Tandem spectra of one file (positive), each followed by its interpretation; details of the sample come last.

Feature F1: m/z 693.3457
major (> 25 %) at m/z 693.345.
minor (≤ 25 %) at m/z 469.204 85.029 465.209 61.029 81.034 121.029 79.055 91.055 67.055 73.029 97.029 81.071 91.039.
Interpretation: Ion C34H54NaO13+, likely [M+Na]+ of C34H54O13; structure open. Energy setting: 27.5.
Annotated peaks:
61.029: C2H5O2+
67.055: C5H7+
73.029: C3H5O2+
79.055: C6H7+
81.034: C5H5O+
81.071: C6H9+
85.029: C4H5O2+
91.039: C3H7O3+
91.055: C7H7+
97.029: C5H5O2+
121.029: C7H5O2+
465.209: C22H34NaO9+
469.204: C21H34NaO10+
693.345: C34H54NaO13+ (precursor)

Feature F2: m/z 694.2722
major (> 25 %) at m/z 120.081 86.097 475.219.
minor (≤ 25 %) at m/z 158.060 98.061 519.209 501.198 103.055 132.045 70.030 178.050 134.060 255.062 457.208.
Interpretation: Likely COc1c(O)cc2cc1Oc1ccc(cc1[N+](=O)[O-])CC(NC(=O)C(N)CC(C)C)C(=O)NC(Cc1ccccc1)C(=O)NC2C(O)C(=O)O or a close isomer (C34H39N5O11, [M+H]+). Class: Carboxylic acids and derivatives. Energy setting: 27.5.
Chance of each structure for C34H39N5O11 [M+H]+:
COc1c(O)cc2cc1Oc1ccc(cc1[N+](=O)[O-])CC(NC(=O)C(N)CC(C)C)C(=O)NC(Cc1ccccc1)C(=O)NC2C(O)C(=O)O (72%)
none of these (28%)
Annotated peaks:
70.030: C3H4NO+
86.097: C5H12N+
98.061: C5H8NO+
103.055: C8H7+
120.081: C8H10N+
132.045: C8H6NO+
134.060: C8H8NO+
158.060: C10H8NO+
178.050: C9H8NO3+
255.062: C10H11N2O6+
501.198: C24H29N4O8+
519.209: C24H31N4O9+

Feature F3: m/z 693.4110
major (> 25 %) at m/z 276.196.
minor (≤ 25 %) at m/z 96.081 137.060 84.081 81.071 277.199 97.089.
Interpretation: Low-mass fragments fit 96.081 C6H10N+. Ranked ion formulas (unconfirmed): C40H57N2O8+ 0.12. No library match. Energy setting: 27.5.

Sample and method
Organism listed for the study: Stemona japonica
MS platform: Q Exactive
Study: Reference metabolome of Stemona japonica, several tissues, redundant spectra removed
